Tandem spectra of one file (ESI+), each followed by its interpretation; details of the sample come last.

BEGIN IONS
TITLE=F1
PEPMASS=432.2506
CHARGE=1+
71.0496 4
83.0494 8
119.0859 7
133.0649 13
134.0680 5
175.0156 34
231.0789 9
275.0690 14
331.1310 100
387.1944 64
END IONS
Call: Mass differences fit C2H7N to 387.1944. Fragments with one fitting formula: 119.0859 C9H11+, 83.0494 C5H7O+. Ranked ion formulas (unconfirmed): C21H39NO6P+, score 0.48. Elutes at 611 s.

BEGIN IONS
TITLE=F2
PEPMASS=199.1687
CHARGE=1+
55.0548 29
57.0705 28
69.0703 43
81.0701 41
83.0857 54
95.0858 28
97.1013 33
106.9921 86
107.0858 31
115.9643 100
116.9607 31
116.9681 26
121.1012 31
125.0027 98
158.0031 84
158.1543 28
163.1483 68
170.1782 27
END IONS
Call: The ion is C12H23O2+. Some main peaks are unassigned, so the spectrum may be mixed. Elutes at 617 s.

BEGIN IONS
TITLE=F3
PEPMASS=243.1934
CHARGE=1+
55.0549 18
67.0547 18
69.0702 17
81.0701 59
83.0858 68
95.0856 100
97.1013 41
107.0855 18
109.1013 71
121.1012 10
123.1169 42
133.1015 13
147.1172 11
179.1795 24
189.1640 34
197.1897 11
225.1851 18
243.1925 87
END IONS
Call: No annotation. Elutes at 619 s.

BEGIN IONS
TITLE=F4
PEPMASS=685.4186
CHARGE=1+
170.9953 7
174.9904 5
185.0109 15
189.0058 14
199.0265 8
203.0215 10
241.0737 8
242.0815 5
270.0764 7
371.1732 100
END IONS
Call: Ranked ion formulas (unconfirmed): C35H62N2O9P+, score 0.11. Elutes at 621 s.

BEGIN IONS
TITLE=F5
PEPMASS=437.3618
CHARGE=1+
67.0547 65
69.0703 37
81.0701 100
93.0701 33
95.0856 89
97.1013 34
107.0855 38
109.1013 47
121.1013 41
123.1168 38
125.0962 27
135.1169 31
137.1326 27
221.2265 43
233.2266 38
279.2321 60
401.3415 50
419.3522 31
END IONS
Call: The ion is C27H49O4+. Class: Fatty Acyls. (p = 0.98). Elutes at 626 s.
Peaks:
  67.0547 C5H7+
  69.0703 C5H9+
  81.0701 C6H9+
  93.0701 C7H9+
  95.0856 C7H11+
  97.1013 C7H13+
  107.0855 C8H11+
  109.1013 C8H13+
  123.1168 C9H15+
  125.0962 C8H13O+
  135.1169 C10H15+
  137.1326 C10H17+
  221.2265 C16H29+
  233.2266 C17H29+
  279.2321 C18H31O2+ (loss of C9H18O2)
  401.3415 C27H45O2+ (loss of 2 H2O)
  419.3522 C27H47O3+ (loss of H2O)
Candidates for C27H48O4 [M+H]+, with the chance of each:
  3-[(9Z,12Z)-octadeca-9,12-dienoyl]oxynonanoic acid, CCCCCC=CCC=CCCCCCCCC(=O)OC(CCCCCC)CC(=O)O 0.11
  8-nonanoyloxyoctadeca-9,12-dienoic acid, CCCCCC=CCC=CC(CCCCCCC(=O)O)OC(=O)CCCCCCCC 0.04
  3-[(10Z,13Z)-nonadeca-10,13-dienoyl]oxyoctanoic acid, CCCCCC=CCC=CCCCCCCCCC(=O)OC(CCCCC)CC(=O)O 0.03
  none of these 0.82

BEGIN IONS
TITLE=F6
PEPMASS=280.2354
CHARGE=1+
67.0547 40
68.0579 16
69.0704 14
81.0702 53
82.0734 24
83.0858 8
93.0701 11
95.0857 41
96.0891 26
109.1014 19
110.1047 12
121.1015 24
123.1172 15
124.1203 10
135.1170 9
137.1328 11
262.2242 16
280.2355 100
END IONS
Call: The ion is C18H31O2+. What was isolated is the M+1 isotope of that ion. (p = 0.98). Elutes at 629 s.

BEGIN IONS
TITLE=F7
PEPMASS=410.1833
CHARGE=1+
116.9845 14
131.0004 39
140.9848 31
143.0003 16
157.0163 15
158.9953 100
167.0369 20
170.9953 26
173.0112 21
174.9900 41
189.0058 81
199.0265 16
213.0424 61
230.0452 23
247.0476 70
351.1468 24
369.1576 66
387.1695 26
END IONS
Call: Likely metal adduct ion. (p = 0.63). Elutes at 632 s.

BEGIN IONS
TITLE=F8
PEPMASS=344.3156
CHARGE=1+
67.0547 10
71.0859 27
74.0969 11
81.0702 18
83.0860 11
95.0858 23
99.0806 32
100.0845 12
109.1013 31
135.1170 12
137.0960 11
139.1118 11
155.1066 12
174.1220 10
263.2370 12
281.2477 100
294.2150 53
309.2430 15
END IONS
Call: Ion C20H42NO3+, likely [M+NH4]+ of C20H38O3; structure open. (p = 0.88). Elutes at 637 s.
Peaks:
  67.0547 C5H7+
  71.0859 C5H11+
  81.0702 C6H9+
  83.0860 C6H11+
  95.0858 C7H11+
  99.0806 C6H11O+
  109.1013 C8H13+
  135.1170 C10H15+
  137.0960 C9H13O+
  139.1118 C9H15O+
  155.1066 C9H15O2+ (loss of C11H27NO)
  263.2370 C18H31O+ (loss of C2H11NO2)
  281.2477 C18H33O2+ (loss of C2H9NO)

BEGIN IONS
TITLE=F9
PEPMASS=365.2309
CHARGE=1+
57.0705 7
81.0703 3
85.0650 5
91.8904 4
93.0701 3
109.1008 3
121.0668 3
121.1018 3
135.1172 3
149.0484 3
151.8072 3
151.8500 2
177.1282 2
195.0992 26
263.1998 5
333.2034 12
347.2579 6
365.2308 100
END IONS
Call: Fragments with one fitting formula: 135.1172 C10H15+, 109.1008 C8H13+, 93.0701 C7H9+, 85.0650 C5H9O+, 81.0703 C6H9+, 57.0705 C4H9+. Elutes at 638 s.

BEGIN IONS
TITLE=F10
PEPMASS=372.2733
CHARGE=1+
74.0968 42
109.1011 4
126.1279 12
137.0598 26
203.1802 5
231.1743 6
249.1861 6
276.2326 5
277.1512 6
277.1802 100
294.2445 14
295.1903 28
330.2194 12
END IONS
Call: Fragments with one fitting formula: 126.1279 C8H16N+, 74.0968 C4H12N+. Ranked ion formulas (unconfirmed): C20H38NO5+, score 0.15. Elutes at 640 s.

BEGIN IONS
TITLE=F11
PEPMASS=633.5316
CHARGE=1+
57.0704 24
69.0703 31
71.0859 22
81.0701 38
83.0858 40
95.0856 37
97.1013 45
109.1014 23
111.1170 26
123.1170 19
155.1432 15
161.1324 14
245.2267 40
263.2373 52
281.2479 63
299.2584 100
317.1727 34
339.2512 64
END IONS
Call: Best ion formula, uncertain: C36H73O8+. (p = 0.82). Elutes at 647 s.
Peaks:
  57.0704 C4H9+
  69.0703 C5H9+
  71.0859 C5H11+
  81.0701 C6H9+
  83.0858 C6H11+
  95.0856 C7H11+
  97.1013 C7H13+
  109.1014 C8H13+
  111.1170 C8H15+
  123.1170 C9H15+
  155.1432 C10H19O+
  161.1324 C12H17+
  245.2267 C18H29+
  263.2373 C18H31O+
  281.2479 C18H33O2+
  299.2584 C18H35O3+

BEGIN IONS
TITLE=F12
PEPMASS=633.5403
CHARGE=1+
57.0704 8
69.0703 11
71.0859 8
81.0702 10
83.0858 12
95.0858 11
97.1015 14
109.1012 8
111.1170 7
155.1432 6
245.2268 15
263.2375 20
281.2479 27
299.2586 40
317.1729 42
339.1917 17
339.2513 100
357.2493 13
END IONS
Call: Fragments with one fitting formula: 155.1432 C10H19O+, 111.1170 C8H15+, 109.1012 C8H13+, 97.1015 C7H13+, 95.0858 C7H11+, 83.0858 C6H11+, 81.0702 C6H9+, 71.0859 C5H11+, 69.0703 C5H9+, 57.0704 C4H9+. Elutes at 648 s.

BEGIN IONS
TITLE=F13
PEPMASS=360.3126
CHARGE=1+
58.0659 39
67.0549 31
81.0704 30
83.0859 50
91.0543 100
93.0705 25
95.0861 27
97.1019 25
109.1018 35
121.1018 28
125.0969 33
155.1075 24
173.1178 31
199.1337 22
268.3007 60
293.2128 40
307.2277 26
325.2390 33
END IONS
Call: Fragments with one fitting formula: 173.1178 C9H17O3+, 109.1018 C8H13+, 97.1019 C7H13+, 95.0861 C7H11+, 93.0705 C7H9+, 91.0543 C7H7+, 83.0859 C6H11+, 81.0704 C6H9+. Often a marker: 91.0543 (benzyl or tropylium); isomers are possible. Elutes at 650 s.

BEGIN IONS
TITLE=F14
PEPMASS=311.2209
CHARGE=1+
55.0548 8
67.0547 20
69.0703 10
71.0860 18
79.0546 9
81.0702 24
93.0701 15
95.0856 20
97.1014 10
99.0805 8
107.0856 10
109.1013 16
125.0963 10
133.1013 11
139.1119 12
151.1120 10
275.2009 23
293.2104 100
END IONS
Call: The ion is C18H31O4+. (p = 1.00). Elutes at 655 s.
Peaks:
  55.0548 C4H7+
  67.0547 C5H7+
  69.0703 C5H9+
  71.0860 C5H11+
  79.0546 C6H7+
  81.0702 C6H9+
  93.0701 C7H9+
  95.0856 C7H11+
  97.1014 C7H13+
  99.0805 C6H11O+
  107.0856 C8H11+
  109.1013 C8H13+
  125.0963 C8H13O+ (loss of C10H18O3)
  139.1119 C9H15O+ (loss of C9H16O3)
  151.1120 C10H15O+ (loss of C8H16O3)
  275.2009 C18H27O2+ (loss of 2 H2O)

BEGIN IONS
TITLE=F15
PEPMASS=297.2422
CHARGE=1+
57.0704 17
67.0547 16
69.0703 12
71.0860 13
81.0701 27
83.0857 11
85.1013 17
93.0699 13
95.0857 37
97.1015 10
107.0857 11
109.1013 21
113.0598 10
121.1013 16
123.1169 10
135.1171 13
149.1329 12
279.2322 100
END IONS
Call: Tentatively the lipid FA 18:2;O (C18H32O3, [M+H]+). (p = 0.54). Elutes at 657 s.
Peaks:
  57.0704 C4H9+
  67.0547 C5H7+
  69.0703 C5H9+
  71.0860 C5H11+
  81.0701 C6H9+
  83.0857 C6H11+
  85.1013 C6H13+
  93.0699 C7H9+
  95.0857 C7H11+
  97.1015 C7H13+
  107.0857 C8H11+ (loss of C10H22O3)
  109.1013 C8H13+ (loss of C10H20O3)
  113.0598 C6H9O2+ (loss of C12H24O)
  123.1169 C9H15+ (loss of C9H18O3)
  135.1171 C10H15+ (loss of C8H18O3)
  149.1329 C11H17+ (loss of C7H16O3)
  279.2322 C18H31O2+ (loss of H2O)

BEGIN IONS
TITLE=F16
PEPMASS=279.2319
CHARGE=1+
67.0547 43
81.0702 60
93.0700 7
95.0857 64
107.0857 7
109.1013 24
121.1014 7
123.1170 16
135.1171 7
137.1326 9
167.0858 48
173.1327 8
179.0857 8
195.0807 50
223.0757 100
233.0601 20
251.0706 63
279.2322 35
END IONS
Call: The ion is C18H31O2+. Some main peaks are unassigned, so the spectrum may be mixed. Elutes at 659 s.

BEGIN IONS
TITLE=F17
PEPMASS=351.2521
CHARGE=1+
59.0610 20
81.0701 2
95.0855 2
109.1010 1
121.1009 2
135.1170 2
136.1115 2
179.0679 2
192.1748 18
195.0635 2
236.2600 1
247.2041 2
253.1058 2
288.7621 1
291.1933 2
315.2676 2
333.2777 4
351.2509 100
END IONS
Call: Fragments with one fitting formula: 135.1170 C10H15+, 109.1010 C8H13+, 95.0855 C7H11+, 81.0701 C6H9+, 59.0610 C2H7N2+. Elutes at 661 s.

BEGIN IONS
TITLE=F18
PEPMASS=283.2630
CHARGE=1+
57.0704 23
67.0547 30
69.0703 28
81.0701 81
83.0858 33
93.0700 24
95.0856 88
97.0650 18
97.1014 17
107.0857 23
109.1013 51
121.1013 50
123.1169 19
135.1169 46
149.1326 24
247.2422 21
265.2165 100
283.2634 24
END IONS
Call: Ion C18H35O2+, likely [M+H]+ of C18H34O2; structure open. (p = 0.79). Elutes at 662 s.
Peaks:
  57.0704 C4H9+
  67.0547 C5H7+
  69.0703 C5H9+
  81.0701 C6H9+
  83.0858 C6H11+
  93.0700 C7H9+ (loss of C11H26O2)
  95.0856 C7H11+ (loss of C11H24O2)
  97.0650 C6H9O+ (loss of C12H26O)
  97.1014 C7H13+ (loss of C11H22O2)
  107.0857 C8H11+ (loss of C10H24O2)
  109.1013 C8H13+ (loss of C10H22O2)
  123.1169 C9H15+ (loss of C9H20O2)
  135.1169 C10H15+ (loss of C8H20O2)
  149.1326 C11H17+ (loss of C7H18O2)
  247.2422 C18H31+ (loss of 2 H2O)
  283.2634 C18H35O2+ precursor

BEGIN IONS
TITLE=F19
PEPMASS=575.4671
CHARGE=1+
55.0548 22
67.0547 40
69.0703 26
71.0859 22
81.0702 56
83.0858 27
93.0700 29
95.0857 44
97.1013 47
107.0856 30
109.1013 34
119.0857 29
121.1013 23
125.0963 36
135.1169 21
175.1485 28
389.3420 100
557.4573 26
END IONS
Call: Best ion formula, uncertain: C36H63O5+. The call may need more than this one scan. (p = 0.62). Elutes at 663 s.
Peaks:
  55.0548 C4H7+
  67.0547 C5H7+
  69.0703 C5H9+
  71.0859 C5H11+
  81.0702 C6H9+
  83.0858 C6H11+
  93.0700 C7H9+
  95.0857 C7H11+
  97.1013 C7H13+
  107.0856 C8H11+
  109.1013 C8H13+
  119.0857 C9H11+
  125.0963 C8H13O+
  135.1169 C10H15+
  175.1485 C13H19+
  389.3420 C26H45O2+ (loss of C10H18O3)
  557.4573 C36H61O4+ (loss of H2O)

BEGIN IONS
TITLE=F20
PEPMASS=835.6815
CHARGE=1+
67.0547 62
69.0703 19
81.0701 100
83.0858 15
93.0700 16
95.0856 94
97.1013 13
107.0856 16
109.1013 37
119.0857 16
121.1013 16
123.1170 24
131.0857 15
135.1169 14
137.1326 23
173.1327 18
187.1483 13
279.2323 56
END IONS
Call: Fragments with one fitting formula: 173.1327 C13H17+, 137.1326 C10H17+, 135.1169 C10H15+, 131.0857 C10H11+, 123.1170 C9H15+, 119.0857 C9H11+, 109.1013 C8H13+, 107.0856 C8H11+, 97.1013 C7H13+, 95.0856 C7H11+, 93.0700 C7H9+, 83.0858 C6H11+, 81.0701 C6H9+, 69.0703 C5H9+, 67.0547 C5H7+. Elutes at 664 s.

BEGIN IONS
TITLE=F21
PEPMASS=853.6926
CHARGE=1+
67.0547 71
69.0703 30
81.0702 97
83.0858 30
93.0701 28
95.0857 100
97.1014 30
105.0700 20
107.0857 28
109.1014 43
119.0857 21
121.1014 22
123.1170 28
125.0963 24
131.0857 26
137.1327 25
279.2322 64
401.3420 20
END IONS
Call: Fragments with one fitting formula: 137.1327 C10H17+, 131.0857 C10H11+, 125.0963 C8H13O+, 123.1170 C9H15+, 119.0857 C9H11+, 109.1014 C8H13+, 107.0857 C8H11+, 105.0700 C8H9+, 97.1014 C7H13+, 95.0857 C7H11+, 93.0701 C7H9+, 83.0858 C6H11+, 81.0702 C6H9+, 69.0703 C5H9+, 67.0547 C5H7+. Elutes at 664 s.

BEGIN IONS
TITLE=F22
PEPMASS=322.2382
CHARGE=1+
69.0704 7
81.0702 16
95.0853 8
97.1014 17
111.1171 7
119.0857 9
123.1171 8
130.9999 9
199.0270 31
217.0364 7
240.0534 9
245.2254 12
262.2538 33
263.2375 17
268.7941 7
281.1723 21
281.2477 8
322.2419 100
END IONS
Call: Fragments with one fitting formula: 123.1171 C9H15+, 119.0857 C9H11+, 111.1171 C8H15+, 97.1014 C7H13+, 95.0853 C7H11+, 81.0702 C6H9+, 69.0704 C5H9+. Elutes at 665 s.

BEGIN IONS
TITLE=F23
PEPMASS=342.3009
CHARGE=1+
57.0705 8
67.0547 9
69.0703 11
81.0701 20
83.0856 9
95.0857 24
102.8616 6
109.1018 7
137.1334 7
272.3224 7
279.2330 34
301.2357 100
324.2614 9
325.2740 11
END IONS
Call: Best ion formula, uncertain: C20H40NO3+. This scan alone may not settle the call. Some main peaks are unassigned, so the spectrum may be mixed. Elutes at 667 s.

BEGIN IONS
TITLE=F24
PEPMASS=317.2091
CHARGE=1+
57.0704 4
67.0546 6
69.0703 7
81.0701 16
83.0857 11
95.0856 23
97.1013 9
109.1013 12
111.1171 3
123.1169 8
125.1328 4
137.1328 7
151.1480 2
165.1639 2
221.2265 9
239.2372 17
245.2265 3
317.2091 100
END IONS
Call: Best ion formula, uncertain: C18H30NaO3+. (p = 0.54). Elutes at 668 s.
Peaks:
  57.0704 C4H9+
  67.0546 C5H7+
  69.0703 C5H9+
  81.0701 C6H9+
  83.0857 C6H11+
  95.0856 C7H11+
  97.1013 C7H13+
  109.1013 C8H13+
  111.1171 C8H15+
  123.1169 C9H15+ (loss of C9H15NaO3)
  125.1328 C9H17+ (loss of C9H13NaO3)
  137.1328 C10H17+ (loss of C8H13NaO3)
  151.1480 C11H19+ (loss of C7H11NaO3)
  165.1639 C12H21+ (loss of C6H9NaO3)
  221.2265 C16H29+ (loss of C2HNaO3)
  317.2091 C18H30NaO3+ precursor

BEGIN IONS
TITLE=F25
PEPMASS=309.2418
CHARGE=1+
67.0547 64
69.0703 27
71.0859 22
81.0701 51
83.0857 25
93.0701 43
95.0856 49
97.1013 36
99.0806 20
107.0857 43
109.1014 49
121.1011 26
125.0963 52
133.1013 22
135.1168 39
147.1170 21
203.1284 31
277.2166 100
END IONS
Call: Tentatively the lipid FA 18:3;O methyl ester (C19H32O3, [M+H]+). (p = 0.63). Elutes at 671 s.
Peaks:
  67.0547 C5H7+
  69.0703 C5H9+
  71.0859 C5H11+
  81.0701 C6H9+
  83.0857 C6H11+
  93.0701 C7H9+
  95.0856 C7H11+
  97.1013 C7H13+
  99.0806 C6H11O+
  107.0857 C8H11+
  109.1014 C8H13+
  125.0963 C8H13O+ (loss of C11H20O2)
  135.1168 C10H15+ (loss of C9H18O3)
  147.1170 C11H15+ (loss of C8H18O3)
  277.2166 C18H29O2+ (loss of CH4O)

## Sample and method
Acquired on: Q Exactive
Extract: methanol-water 4:1
Method: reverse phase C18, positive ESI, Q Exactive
Material: Tomato
Data set: Burger ingredients common human diet
Repository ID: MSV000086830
